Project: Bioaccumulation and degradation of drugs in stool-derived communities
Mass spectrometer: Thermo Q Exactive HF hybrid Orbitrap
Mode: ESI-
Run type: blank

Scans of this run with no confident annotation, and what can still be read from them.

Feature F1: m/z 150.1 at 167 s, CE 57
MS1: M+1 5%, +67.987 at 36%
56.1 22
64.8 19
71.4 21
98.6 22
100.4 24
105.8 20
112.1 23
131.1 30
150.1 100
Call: Ion formula probably C9H12NO-. This scan alone may not settle the call.

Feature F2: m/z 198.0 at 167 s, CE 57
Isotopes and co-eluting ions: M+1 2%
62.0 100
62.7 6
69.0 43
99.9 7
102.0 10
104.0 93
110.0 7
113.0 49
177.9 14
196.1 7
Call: Likely salt cluster ion: C2NO5F3Na-. This scan alone may not settle the call. (p = 0.95)

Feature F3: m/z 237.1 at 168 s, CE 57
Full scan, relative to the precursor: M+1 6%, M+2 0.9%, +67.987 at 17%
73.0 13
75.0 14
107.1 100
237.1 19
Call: Ion formula probably C10H13N4O3-. This ion alone may not settle the call.

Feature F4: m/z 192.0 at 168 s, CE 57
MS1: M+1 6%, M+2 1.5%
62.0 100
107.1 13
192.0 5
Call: Likely inorganic or metal-containing ion. This scan alone may not settle the call. (p = 0.78)

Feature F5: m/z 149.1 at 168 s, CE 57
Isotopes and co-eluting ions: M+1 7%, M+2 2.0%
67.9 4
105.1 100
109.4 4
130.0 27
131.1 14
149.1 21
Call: Ion formula probably C6H13O2S-. This scan alone may not settle the call. (p = 0.75)

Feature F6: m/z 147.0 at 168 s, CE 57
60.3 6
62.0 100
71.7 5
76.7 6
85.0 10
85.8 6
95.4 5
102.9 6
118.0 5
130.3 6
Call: Likely inorganic or metal-containing ion. This scan alone may not settle the call. (p = 0.75)

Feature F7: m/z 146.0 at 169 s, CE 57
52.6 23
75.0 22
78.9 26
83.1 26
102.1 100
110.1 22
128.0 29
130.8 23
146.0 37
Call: Ion formula C5H8NO4-; adduct and structure open. This scan alone may not settle the call.

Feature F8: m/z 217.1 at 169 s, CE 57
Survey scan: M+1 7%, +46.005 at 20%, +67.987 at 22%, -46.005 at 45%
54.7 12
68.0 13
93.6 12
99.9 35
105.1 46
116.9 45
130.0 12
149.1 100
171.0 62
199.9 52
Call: Ion formula probably C7H14NaO4S-. This ion alone may not settle the call. (p = 0.80)

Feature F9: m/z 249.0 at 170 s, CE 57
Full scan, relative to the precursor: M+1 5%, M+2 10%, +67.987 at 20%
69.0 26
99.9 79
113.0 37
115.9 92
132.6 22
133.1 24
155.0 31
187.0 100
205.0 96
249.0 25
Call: Likely inorganic or metal-containing ion. This scan alone may not settle the call. (p = 0.78)

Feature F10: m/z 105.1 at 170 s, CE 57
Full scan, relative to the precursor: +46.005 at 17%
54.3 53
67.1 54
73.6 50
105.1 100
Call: Ion formula probably C5H13S-. May be an in-source fragment.

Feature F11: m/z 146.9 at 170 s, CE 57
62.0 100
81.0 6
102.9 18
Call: Likely inorganic or metal-containing ion. This scan alone may not settle the call. (p = 0.78) The spectrum may be mixed.

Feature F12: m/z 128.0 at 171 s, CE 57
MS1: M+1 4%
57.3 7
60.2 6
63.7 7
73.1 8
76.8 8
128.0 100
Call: Ion formula probably C5H6NO3-. This scan alone may not settle the call.

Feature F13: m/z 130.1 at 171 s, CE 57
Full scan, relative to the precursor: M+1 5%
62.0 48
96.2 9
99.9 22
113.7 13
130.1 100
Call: Ion formula probably C6H12NO2-. This scan alone may not settle the call.

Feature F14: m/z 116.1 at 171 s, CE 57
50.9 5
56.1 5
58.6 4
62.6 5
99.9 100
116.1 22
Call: Ion formula C5H10NO2-; adduct and structure open. This scan alone may not settle the call. The spectrum may be mixed.

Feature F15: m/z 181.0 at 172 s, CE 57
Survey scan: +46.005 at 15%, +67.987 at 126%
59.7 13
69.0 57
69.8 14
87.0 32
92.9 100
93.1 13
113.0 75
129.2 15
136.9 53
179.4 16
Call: Ion formula C3HF3NaO4-; adduct and structure open. This ion alone may not settle the call.
